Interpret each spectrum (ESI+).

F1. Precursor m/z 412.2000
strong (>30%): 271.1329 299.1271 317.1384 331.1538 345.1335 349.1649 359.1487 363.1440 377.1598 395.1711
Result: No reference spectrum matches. No confident formula. RT = 379 s

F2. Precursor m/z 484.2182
strong (>30%): 343.1545 [C20H23O5+] 371.1492 [C21H23O6+] 389.1631 399.1436 [C22H23O7+] 403.1786 417.1544 [C22H25O8+] 431.1692 [C23H27O8+] 435.1694 449.1851 467.2008
Result: Composition C23H34NO10+; not identified further. RT = 365 s

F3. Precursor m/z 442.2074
strong (>30%): 287.1278 301.1433 [C18H21O4+] 329.1385 [C19H21O5+] 347.1494 [C19H23O6+] 361.1651 [C20H25O6+] 375.1447 [C20H23O7+] 389.1579 393.1571 407.1721 425.1858
Result: C21H32NO9+; most likely C21H28O9 as [M+NH4]+. No structure assigned. RT = 382 s

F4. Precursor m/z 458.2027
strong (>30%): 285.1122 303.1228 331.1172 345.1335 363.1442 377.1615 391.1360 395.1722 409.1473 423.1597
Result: C21H32NO10+; most likely C21H28O10 as [M+NH4]+. No structure assigned. RT = 381 s

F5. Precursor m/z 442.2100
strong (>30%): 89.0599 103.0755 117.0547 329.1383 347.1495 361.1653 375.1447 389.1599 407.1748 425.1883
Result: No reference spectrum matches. No confident formula. Small ions: 117.0547 C5H9O3+, 103.0755 C5H11O2+, 89.0599 C4H9O2+. RT = 363 s

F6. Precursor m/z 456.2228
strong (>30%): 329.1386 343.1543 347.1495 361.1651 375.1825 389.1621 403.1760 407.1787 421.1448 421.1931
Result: Composition C22H34NO9+; not identified further. RT = 400 s

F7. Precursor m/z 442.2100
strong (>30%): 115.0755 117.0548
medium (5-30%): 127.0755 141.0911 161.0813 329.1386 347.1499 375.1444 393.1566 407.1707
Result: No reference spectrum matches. No confident formula. Small ions: 161.0813 C7H13O4+, 141.0911 C8H13O2+, 127.0755 C7H11O2+, 117.0548 C5H9O3+, 115.0755 C6H11O2+. RT = 394 s

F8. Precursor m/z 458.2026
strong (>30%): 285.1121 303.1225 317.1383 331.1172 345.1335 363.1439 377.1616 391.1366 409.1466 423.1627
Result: Composition C21H32NO10+; not identified further. RT = 375 s

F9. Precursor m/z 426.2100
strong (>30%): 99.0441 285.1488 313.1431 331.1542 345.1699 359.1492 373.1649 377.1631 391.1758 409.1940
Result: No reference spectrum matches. No confident formula. Small ions: 99.0441 C5H7O2+. RT = 382 s

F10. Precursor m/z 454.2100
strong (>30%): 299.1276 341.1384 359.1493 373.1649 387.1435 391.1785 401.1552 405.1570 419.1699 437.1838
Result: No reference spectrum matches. No confident formula. Losses from the precursor: NH3 to 437.1838. RT = 382 s

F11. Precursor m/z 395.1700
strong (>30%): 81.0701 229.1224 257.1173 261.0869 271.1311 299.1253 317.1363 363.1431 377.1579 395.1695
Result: Composition C20H27O8+; not identified further. A better scan would help confirm this. RT = 379 s

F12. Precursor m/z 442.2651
strong (>30%): 115.0755 [C6H11O2+] 117.0547 [C5H9O3+]
medium (5-30%): 127.0755 [C7H11O2+] 161.0811 [C7H13O4+]
weak (<5%): 393.1555 407.1696 442.2642 [C19H40NO10+ (precursor)]
Result: C19H40NO10+; most likely C19H36O10 as [M+NH4]+. No structure assigned. RT = 393 s

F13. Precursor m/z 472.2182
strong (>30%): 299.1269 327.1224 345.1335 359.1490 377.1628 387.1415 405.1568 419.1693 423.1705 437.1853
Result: Composition C22H34NO10+; not identified further. RT = 378 s

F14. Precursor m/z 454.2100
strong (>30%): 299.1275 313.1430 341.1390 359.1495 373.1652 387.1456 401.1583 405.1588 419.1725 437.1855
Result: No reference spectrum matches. Candidate ion formulas, none certain: C23H33KN3O4+ (81% of fragment height); C22H33ClN3O5+ (72% of fragment height). Losses from the precursor: H2O + NH3 to 419.1725. RT = 364 s

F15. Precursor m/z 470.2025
strong (>30%): 269.1173 343.1173 [C19H19O6+] 357.1328 [C20H21O6+] 375.1417 385.1687 403.1313 417.1990 [C19H31NO9+•] 421.1429 435.1550 435.2056
Result: Composition C22H32NO10+; not identified further. RT = 401 s

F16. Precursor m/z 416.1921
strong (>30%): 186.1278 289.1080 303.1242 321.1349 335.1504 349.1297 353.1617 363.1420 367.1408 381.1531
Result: Composition C19H30NO9+; not identified further. RT = 371 s

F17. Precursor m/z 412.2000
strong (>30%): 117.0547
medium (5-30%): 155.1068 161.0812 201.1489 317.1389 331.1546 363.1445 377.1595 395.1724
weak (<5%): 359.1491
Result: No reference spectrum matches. Candidate ion formulas, none certain: C20H31ClN3O4+ (70% of fragment height). Small ions: 161.0812 C7H13O4+, 155.1068 C9H15O2+, 117.0547 C5H9O3+. RT = 387 s

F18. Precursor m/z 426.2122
strong (>30%): 285.1484 [C18H21O3+] 313.1431 [C19H21O4+] 331.1540 [C19H23O5+] 345.1700 [C20H25O5+] 359.1495 [C20H23O6+] 363.1807 [C20H27O6+] 373.1648 [C21H25O6+] 377.1603 [C20H25O7+] 391.1777 409.1912
Result: C21H32NO8+; most likely C21H28O8 as [M+NH4]+. No structure assigned. RT = 406 s

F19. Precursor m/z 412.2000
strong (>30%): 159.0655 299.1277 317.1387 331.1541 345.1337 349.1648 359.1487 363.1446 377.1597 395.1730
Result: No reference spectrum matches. No confident formula. Losses from the precursor: NH3 to 395.1730. Small ions: 159.0655 C7H11O4+. RT = 364 s

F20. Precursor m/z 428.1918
strong (>30%): 117.0547 [C5H9O3+] 273.1122 287.1277 [C17H19O4+] 333.1332 [C18H21O6+] 351.1438 [C18H23O7+] 361.1281 [C19H21O7+] 365.1595 [C19H25O7+] 379.1371 393.1534 411.1640
Result: C20H30NO9+; most likely C20H26O9 as [M+NH4]+. No structure assigned. RT = 389 s

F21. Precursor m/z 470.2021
strong (>30%): 98.0966 329.1386 [C19H21O5+] 357.1331 [C20H21O6+] 375.1441 [C20H23O7+] 389.1596 [C21H25O7+] 403.1349 407.1707 [C21H27O8+] 417.1472 421.1472 435.1607
Result: Composition C22H32NO10+; not identified further. RT = 366 s

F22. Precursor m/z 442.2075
strong (>30%): 301.1434 [C18H21O4+] 315.1225 [C18H19O5+] 329.1384 [C19H21O5+] 347.1494 [C19H23O6+] 361.1648 [C20H25O6+] 375.1443 [C20H23O7+] 389.1594 [C21H25O7+] 393.1566 407.1737 425.1862
Result: C21H32NO9+; most likely C21H28O9 as [M+NH4]+. No structure assigned. RT = 375 s

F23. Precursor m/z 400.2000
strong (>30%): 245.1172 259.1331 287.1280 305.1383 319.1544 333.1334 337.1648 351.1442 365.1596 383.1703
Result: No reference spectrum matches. No confident formula. RT = 404 s

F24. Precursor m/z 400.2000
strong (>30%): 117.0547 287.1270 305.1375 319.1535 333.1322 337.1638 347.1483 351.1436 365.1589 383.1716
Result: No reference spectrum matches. No confident formula. Small ions: 117.0547 C5H9O3+. RT = 385 s

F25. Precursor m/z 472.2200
strong (>30%): 89.0598 [C4H9O2+] 133.0861 [C6H13O3+] 359.1490 [C20H23O6+] 405.1567 437.1851
medium (5-30%): 87.0442 [C4H7O2+] 117.0548 [C5H9O3+] 377.1619 419.1719 423.1730
Result: C22H34NO10+; most likely C22H30O10 as [M+NH4]+. No structure assigned. RT = 372 s

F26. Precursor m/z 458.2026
strong (>30%): 285.1121 299.1275 [C18H19O4+] 331.1171 [C18H19O6+] 345.1334 [C19H21O6+] 363.1444 [C19H23O7+] 377.1600 [C20H25O7+] 391.1359 405.1501 409.1485 [C20H25O9+] 423.1632
Result: C21H32NO10+; most likely C21H28O10 as [M+NH4]+. No structure assigned. RT = 370 s

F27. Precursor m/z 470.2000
strong (>30%): 99.0441 [C5H7O2+] 329.1382 [C19H21O5+] 357.1327 357.1707 375.1442 [C20H23O7+] 403.1353 417.1448 421.1465 435.1583 453.1739 [C20H30NaO10+]
Result: Ion formula probably C20H33NNaO10+. This ion alone may not settle the call. RT = 372 s

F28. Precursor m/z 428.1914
strong (>30%): 287.1277 [C17H19O4+] 315.1222 [C18H19O5+] 333.1331 [C18H21O6+] 347.1487 [C19H23O6+] 361.1279 [C19H21O7+] 365.1592 [C19H25O7+] 375.1432 [C20H23O7+] 379.1369 393.1534 411.1623
Result: C20H30NO9+; most likely C20H26O9 as [M+NH4]+. No structure assigned. RT = 377 s

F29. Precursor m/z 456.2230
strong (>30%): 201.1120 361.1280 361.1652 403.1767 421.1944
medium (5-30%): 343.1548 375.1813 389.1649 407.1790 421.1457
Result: C22H34NO9+; most likely C22H30O9 as [M+NH4]+. No structure assigned. RT = 387 s

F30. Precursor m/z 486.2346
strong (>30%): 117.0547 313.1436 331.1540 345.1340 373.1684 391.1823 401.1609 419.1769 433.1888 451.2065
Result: Composition C23H36NO10+; not identified further. A better scan would help confirm this. Much of the strong signal is not assigned to this ion. RT = 394 s

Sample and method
Source given for the study: environmental samples
MS platform: Q Exactive
Preparation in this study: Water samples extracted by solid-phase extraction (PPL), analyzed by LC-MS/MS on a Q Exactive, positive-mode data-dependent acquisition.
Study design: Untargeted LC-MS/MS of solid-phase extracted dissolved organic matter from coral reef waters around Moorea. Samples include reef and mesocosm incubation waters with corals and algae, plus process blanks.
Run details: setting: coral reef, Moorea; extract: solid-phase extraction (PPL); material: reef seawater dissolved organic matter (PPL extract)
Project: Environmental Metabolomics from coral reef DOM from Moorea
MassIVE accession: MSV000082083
